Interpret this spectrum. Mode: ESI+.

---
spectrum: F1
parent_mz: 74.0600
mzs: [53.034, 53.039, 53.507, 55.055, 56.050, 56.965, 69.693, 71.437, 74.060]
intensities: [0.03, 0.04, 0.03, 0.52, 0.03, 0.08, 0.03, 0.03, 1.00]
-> Ion formula C3H8NO+; adduct and structure open. RT = 2.1 min

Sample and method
Sample origin: Homo sapiens
Mass spectrometer: Q Exactive
Material: plasma
Clinical group: first episode psychosis
Title: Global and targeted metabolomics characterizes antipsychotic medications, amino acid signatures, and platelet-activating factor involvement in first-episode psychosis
